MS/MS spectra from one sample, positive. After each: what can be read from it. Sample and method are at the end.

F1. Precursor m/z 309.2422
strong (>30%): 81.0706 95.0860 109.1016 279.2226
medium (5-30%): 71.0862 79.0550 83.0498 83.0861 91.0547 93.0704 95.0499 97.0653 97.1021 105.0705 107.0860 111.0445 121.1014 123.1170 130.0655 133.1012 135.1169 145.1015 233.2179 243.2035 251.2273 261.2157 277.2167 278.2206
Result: Likely formula C19H32O3 ([M+H]+, ion C19H33O3+). RT = 13.1 min.
Annotated peaks: 71.0862 = C5H11+ | 79.0550 = C6H7+ | 81.0706 = C6H9+ | 83.0498 = C5H7O+ | 83.0861 = C6H11+ | 91.0547 = C7H7+ | 93.0704 = C7H9+ | 95.0499 = C6H7O+ | 95.0860 = C7H11+ | 97.0653 = C6H9O+ | 97.1021 = C7H13+ | 105.0705 = C8H9+ | 107.0860 = C8H11+ | 109.1016 = C8H13+ | 111.0445 = C6H7O2+ | 121.1014 = C9H13+ | 123.1170 = C9H15+ | 133.1012 = C10H13+ | 135.1169 = C10H15+ | 145.1015 = C11H13+ | 277.2167 = C18H29O2+ loss of CH4O

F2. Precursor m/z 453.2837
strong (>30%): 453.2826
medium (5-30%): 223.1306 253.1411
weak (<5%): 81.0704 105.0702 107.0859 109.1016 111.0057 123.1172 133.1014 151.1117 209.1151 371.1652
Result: Likely formula C23H42O7 ([M+Na]+, ion C23H42NaO7+). RT = 13.1 min.
Annotated peaks: 81.0704 = C6H9+ | 105.0702 = C8H9+ | 107.0859 = C8H11+ | 109.1016 = C8H13+ | 111.0057 = C3H4NaO3+ | 123.1172 = C9H15+ | 133.1014 = C10H13+ | 151.1117 = C10H15O+ | 209.1151 = C10H18NaO3+ | 223.1306 = C11H20NaO3+ | 253.1411 = C12H22NaO4+ | 453.2826 = C23H42NaO7+ (precursor)

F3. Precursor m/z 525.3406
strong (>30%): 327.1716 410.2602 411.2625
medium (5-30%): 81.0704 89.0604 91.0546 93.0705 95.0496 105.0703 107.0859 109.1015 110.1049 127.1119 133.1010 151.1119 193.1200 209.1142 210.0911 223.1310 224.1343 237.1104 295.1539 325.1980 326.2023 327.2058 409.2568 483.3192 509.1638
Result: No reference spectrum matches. Formula: undetermined. Low-mass fragments fit 151.1119 C10H15O+, 133.1010 C10H13+, 127.1119 C8H15O+, 109.1015 C8H13+, 107.0859 C8H11+, 105.0703 C8H9+, 95.0496 C6H7O+, 93.0705 C7H9+, 91.0546 C7H7+, 89.0604 C4H9O2+, 81.0704 C6H9+. RT = 13.1 min

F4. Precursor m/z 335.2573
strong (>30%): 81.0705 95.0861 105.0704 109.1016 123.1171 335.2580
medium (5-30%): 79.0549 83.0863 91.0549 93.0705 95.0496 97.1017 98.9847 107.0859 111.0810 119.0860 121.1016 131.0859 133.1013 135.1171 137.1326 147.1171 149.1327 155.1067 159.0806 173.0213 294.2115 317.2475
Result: Tentatively the lipid MG 18:3 (C21H36O4, [M+H-H2O]+). RT = 13.2 min.
Annotated peaks: 79.0549 = C6H7+ | 81.0705 = C6H9+ | 83.0863 = C6H11+ | 91.0549 = C7H7+ | 93.0705 = C7H9+ | 95.0496 = C6H7O+ | 95.0861 = C7H11+ | 97.1017 = C7H13+ | 105.0704 = C8H9+ | 107.0859 = C8H11+ | 109.1016 = C8H13+ | 111.0810 = C7H11O+ | 119.0860 = C9H11+ | 121.1016 = C9H13+ | 123.1171 = C9H15+ | 131.0859 = C10H11+ | 133.1013 = C10H13+ | 135.1171 = C10H15+ | 137.1326 = C10H17+ | 147.1171 = C11H15+ | 149.1327 = C11H17+ | 155.1067 = C9H15O2+ | 159.0806 = C11H11O+ | 317.2475 = C21H33O2+ loss of H2O | 335.2580 = C21H35O3+ (precursor)

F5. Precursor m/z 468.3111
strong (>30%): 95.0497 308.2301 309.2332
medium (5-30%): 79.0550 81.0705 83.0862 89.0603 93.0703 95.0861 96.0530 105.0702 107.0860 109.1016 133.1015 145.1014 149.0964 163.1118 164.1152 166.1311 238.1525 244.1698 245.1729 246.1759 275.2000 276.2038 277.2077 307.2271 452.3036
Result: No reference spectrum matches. Formula: undetermined. Low-mass fragments fit 163.1118 C11H15O+, 149.0964 C10H13O+, 145.1014 C11H13+, 133.1015 C10H13+, 109.1016 C8H13+, 107.0860 C8H11+, 105.0702 C8H9+, 95.0861 C7H11+, 95.0497 C6H7O+, 93.0703 C7H9+, 89.0603 C4H9O2+, 83.0862 C6H11+, 81.0705 C6H9+, 79.0550 C6H7+. RT = 13.2 min

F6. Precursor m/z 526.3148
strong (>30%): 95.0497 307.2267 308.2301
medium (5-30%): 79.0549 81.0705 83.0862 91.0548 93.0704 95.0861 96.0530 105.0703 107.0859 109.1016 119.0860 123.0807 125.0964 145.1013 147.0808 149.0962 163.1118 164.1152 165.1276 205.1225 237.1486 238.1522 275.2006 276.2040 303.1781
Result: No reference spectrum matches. Formula: undetermined. Low-mass fragments fit 165.1276 C11H17O+, 163.1118 C11H15O+, 149.0962 C10H13O+, 145.1013 C11H13+, 125.0964 C8H13O+, 123.0807 C8H11O+, 119.0860 C9H11+, 109.1016 C8H13+, 107.0859 C8H11+, 105.0703 C8H9+, 95.0861 C7H11+, 95.0497 C6H7O+, 93.0704 C7H9+, 91.0548 C7H7+, 83.0862 C6H11+, 81.0705 C6H9+, 79.0549 C6H7+. RT = 13.2 min

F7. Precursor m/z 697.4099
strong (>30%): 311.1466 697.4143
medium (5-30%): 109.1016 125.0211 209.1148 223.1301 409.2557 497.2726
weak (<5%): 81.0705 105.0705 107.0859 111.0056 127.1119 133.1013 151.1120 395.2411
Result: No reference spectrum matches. Formula: undetermined. Low-mass fragments fit 151.1120 C10H15O+, 133.1013 C10H13+, 127.1119 C8H15O+, 109.1016 C8H13+, 107.0859 C8H11+, 105.0705 C8H9+. RT = 13.2 min

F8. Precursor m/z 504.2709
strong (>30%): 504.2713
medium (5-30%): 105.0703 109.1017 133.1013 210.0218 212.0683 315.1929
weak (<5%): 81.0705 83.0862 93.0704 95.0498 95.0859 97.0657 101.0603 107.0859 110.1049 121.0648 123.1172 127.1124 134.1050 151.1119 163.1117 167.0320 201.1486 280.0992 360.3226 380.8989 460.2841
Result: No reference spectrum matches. Tentative formulas, best first: C22H44NNaO8P+ (score 0.20, explains 88%). Low-mass fragments fit 151.1119 C10H15O+, 133.1013 C10H13+, 127.1124 C8H15O+, 123.1172 C9H15+, 121.0648 C8H9O+, 109.1017 C8H13+, 107.0859 C8H11+, 105.0703 C8H9+, 101.0603 C5H9O2+, 95.0859 C7H11+, 95.0498 C6H7O+, 93.0704 C7H9+, 83.0862 C6H11+, 81.0705 C6H9+. RT = 13.3 min

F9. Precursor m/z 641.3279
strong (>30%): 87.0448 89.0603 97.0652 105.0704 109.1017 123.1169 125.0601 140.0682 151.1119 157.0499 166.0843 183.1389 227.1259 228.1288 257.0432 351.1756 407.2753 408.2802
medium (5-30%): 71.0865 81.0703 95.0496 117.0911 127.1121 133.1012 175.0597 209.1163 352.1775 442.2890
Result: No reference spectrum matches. Formula: undetermined. Low-mass fragments fit 157.0499 C7H9O4+, 151.1119 C10H15O+, 133.1012 C10H13+, 127.1121 C8H15O+, 125.0601 C7H9O2+, 123.1169 C9H15+, 117.0911 C6H13O2+, 109.1017 C8H13+, 105.0704 C8H9+, 97.0652 C6H9O+, 95.0496 C6H7O+, 89.0603 C4H9O2+, 87.0448 C4H7O2+, 81.0703 C6H9+. Possible markers: 89.0603 (polyethylene glycol unit). RT = 13.3 min

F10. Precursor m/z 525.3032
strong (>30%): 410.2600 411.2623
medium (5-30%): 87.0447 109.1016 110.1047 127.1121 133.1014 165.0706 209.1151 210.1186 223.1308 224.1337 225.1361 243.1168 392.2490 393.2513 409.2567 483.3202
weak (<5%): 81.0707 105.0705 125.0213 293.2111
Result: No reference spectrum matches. Formula: undetermined. Low-mass fragments fit 165.0706 C13H9+, 133.1014 C10H13+, 127.1121 C8H15O+, 109.1016 C8H13+, 87.0447 C4H7O2+. RT = 13.4 min

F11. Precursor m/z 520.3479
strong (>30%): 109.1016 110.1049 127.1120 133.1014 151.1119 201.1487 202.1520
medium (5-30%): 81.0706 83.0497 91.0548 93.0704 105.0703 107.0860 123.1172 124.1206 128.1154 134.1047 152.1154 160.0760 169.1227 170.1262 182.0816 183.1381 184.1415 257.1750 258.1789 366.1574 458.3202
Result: Best ion formula, uncertain: C26H50NO9+. RT = 13.4 min.
Annotated peaks: 81.0706 = C6H9+ | 83.0497 = C5H7O+ | 91.0548 = C7H7+ | 93.0704 = C7H9+ | 105.0703 = C8H9+ | 107.0860 = C8H11+ | 109.1016 = C8H13+ | 123.1172 = C9H15+ | 127.1120 = C8H15O+ | 133.1014 = C10H13+ | 151.1119 = C10H15O+ | 160.0760 = C10H10NO+ | 169.1227 = C10H17O2+ | 182.0816 = C9H12NO3+ | 183.1381 = C11H19O2+ | 201.1487 = C11H21O3+ | 257.1750 = C14H25O4+

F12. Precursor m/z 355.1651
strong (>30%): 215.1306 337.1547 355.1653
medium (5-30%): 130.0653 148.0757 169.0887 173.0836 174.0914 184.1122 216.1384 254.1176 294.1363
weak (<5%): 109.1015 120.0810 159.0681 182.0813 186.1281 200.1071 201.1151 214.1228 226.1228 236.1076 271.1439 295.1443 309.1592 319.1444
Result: Tentatively Asperorydine H, CNc1cccc2c1C(=O)C1C3C(O)=C(C(C)=O)C(=O)N3C(C)(C)C1C2 (C20H22N2O4, [M+H]+). RT = 13.4 min.
Annotated peaks: 109.1015 = C8H13+ | 120.0810 = C8H10N+ | 130.0653 = C9H8N+ | 148.0757 = C9H10NO+ | 169.0887 = C12H11N+• | 173.0836 = C11H11NO+• | 174.0914 = C11H12NO+ | 182.0813 = C9H12NO3+ | 184.1122 = C13H14N+ | 186.1281 = C13H16N+ | 200.1071 = C13H14NO+ | 214.1228 = C14H16NO+ | 215.1306 = C14H17NO+• | 216.1384 = C14H18NO+ | 226.1228 = C15H16NO+ | 236.1076 = C16H14NO+ | 254.1176 = C16H16NO2+ | 271.1439 = C16H19N2O2+ loss of C4H4O2 | 294.1363 = C18H18N2O2+• | 295.1443 = C18H19N2O2+ loss of C2H4O2 | 319.1444 = C20H19N2O2+ loss of 2 H2O | 337.1547 = C20H21N2O3+ loss of H2O | 355.1653 = C20H23N2O4+ (precursor)
Candidates for C20H22N2O4 [M+H]+, with the chance of each: Asperorydine H, CNc1cccc2c1C(=O)C1C3C(O)=C(C(C)=O)C(=O)N3C(C)(C)C1C2: 0.66 | something else: 0.34

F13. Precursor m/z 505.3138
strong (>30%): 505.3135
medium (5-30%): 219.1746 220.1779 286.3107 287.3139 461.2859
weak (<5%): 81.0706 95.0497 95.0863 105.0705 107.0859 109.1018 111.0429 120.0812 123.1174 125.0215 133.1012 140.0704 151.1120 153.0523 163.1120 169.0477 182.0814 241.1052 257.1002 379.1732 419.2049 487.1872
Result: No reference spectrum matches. Formula: undetermined. Low-mass fragments fit 163.1120 C11H15O+, 151.1120 C10H15O+, 133.1012 C10H13+, 123.1174 C9H15+, 120.0812 C8H10N+, 109.1018 C8H13+, 107.0859 C8H11+, 105.0705 C8H9+, 95.0863 C7H11+, 95.0497 C6H7O+, 81.0706 C6H9+. RT = 13.5 min

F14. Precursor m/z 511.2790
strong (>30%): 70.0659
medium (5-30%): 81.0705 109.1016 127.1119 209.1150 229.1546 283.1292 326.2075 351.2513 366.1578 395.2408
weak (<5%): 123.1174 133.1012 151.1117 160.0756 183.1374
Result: Likely formula C24H38N4O8 ([M+H]+, ion C24H39N4O8+). RT = 13.5 min.
Annotated peaks: 70.0659 = C4H8N+ | 81.0705 = C6H9+ | 109.1016 = C8H13+ | 123.1174 = C9H15+ | 127.1119 = C8H15O+ | 133.1012 = C10H13+ | 151.1117 = C10H15O+ | 160.0756 = C10H10NO+ | 229.1546 = C11H21N2O3+ | 283.1292 = C13H19N2O5+ | 326.2075 = C16H28N3O4+ | 366.1578 = C21H22N2O4+• | 395.2408 = C17H35N2O8+

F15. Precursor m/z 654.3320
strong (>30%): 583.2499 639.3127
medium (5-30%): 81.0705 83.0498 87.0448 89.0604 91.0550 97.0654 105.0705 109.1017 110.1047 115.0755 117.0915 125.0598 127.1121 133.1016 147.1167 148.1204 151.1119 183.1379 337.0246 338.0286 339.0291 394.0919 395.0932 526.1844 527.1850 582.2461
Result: Best ion formula, uncertain: C33H54NO8P2+. This scan alone may not settle the call. RT = 13.6 min

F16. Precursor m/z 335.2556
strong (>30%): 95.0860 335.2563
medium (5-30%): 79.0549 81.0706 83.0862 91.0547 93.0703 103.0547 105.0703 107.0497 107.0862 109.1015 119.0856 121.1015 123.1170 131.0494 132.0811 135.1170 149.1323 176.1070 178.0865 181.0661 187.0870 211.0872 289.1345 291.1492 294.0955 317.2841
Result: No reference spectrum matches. Formula: undetermined. Low-mass fragments fit 135.1170 C10H15+, 132.0811 C9H10N+, 123.1170 C9H15+, 121.1015 C9H13+, 119.0856 C9H11+, 109.1015 C8H13+, 107.0862 C8H11+, 107.0497 C7H7O+, 105.0703 C8H9+, 103.0547 C8H7+, 95.0860 C7H11+, 93.0703 C7H9+, 91.0547 C7H7+, 83.0862 C6H11+, 81.0706 C6H9+, 79.0549 C6H7+. Possible markers: 91.0547 (benzyl or tropylium). RT = 13.6 min

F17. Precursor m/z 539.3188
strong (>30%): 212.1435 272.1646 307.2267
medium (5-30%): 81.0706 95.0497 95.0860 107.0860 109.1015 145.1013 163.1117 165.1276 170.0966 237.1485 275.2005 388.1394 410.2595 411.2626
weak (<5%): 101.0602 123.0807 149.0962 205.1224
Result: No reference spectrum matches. Formula: undetermined. Low-mass fragments fit 170.0966 C12H12N+, 165.1276 C11H17O+, 145.1013 C11H13+, 109.1015 C8H13+, 107.0860 C8H11+, 95.0860 C7H11+, 95.0497 C6H7O+, 81.0706 C6H9+. RT = 13.6 min

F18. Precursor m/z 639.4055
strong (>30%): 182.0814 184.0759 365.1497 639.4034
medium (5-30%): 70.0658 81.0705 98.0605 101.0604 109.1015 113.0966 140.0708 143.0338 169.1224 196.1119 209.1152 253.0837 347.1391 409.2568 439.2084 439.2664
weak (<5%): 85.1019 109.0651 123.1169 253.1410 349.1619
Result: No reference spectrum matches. Formula: undetermined. Low-mass fragments fit 169.1224 C10H17O2+, 140.0708 C7H10NO2+, 113.0966 C7H13O+, 109.1015 C8H13+, 101.0604 C5H9O2+, 98.0605 C5H8NO+, 81.0705 C6H9+, 70.0658 C4H8N+. RT = 13.7 min

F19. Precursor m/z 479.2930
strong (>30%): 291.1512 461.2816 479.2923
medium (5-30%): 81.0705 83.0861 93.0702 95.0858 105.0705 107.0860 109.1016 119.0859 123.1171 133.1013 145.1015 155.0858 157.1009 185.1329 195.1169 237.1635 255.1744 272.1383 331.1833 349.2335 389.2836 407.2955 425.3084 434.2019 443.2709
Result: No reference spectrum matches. Formula: undetermined. Low-mass fragments fit 155.0858 C12H11+, 145.1015 C11H13+, 133.1013 C10H13+, 123.1171 C9H15+, 119.0859 C9H11+, 109.1016 C8H13+, 107.0860 C8H11+, 105.0705 C8H9+, 95.0858 C7H11+, 93.0702 C7H9+, 83.0861 C6H11+, 81.0705 C6H9+. RT = 13.7 min

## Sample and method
Species named by the depositors: Streptomyces
Instrument: Q Exactive
Run details: extract: methanol; genotype: wild type
Project: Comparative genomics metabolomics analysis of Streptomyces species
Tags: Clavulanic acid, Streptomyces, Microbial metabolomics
